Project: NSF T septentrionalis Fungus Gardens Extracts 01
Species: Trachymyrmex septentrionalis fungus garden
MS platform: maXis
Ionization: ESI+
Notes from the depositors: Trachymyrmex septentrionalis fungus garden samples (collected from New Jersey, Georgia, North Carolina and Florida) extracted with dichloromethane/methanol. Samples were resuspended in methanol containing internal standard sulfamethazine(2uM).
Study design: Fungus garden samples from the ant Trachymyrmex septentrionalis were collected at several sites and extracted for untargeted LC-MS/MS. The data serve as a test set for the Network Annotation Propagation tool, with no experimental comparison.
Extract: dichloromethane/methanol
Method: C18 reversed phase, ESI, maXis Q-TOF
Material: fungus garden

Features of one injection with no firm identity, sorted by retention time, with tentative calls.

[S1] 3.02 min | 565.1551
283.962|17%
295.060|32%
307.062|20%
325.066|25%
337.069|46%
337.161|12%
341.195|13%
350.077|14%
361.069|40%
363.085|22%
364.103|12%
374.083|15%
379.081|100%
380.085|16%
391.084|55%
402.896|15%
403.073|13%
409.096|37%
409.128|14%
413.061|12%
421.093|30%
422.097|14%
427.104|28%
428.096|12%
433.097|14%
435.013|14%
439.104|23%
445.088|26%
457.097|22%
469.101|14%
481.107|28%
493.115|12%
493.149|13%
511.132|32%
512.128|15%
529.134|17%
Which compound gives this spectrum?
Ion formula C26H29O14+; adduct and structure open.

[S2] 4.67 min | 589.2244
194.091|18%
215.070|18% [C13H11O3+]
216.078|66% [C13H12O3+•]
217.085|48% [C13H13O3+]
218.091|17% [C11H15NaO3+•]
314.143|22%
315.228|18% [C19H32NaO2+]
334.026|23%
337.127|16%
339.194|15% [C22H27O3+]
345.171|15%
345.199|15%
348.127|16%
350.999|16%
399.214|17% [C22H32NaO5+]
399.853|15%
403.861|16%
410.190|15% [C19H31NaO8+•]
412.220|15% [C23H33NaO5+•]
415.139|15% [C22H23O8+]
426.238|17%
431.322|26%
444.117|17%
449.107|15%
459.990|18%
485.155|16%
502.216|15% [C25H35NaO9+•]
513.232|16%
515.124|20%
520.077|15%
529.345|18%
549.193|24% [C25H34NaO12+ (loss of C3H4)]
571.618|27%
579.124|16%
587.404|18%
589.225|100% [C28H38NaO12+ precursor]
What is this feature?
Best ion formula, uncertain: C28H38NaO12+. (p = 0.88)

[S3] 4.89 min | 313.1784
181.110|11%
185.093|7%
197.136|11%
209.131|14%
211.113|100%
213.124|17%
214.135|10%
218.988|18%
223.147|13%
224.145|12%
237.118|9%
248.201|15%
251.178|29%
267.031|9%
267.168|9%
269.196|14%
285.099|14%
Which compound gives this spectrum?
Ion formula C20H25O3+; adduct and structure open. This scan alone may not settle the call.
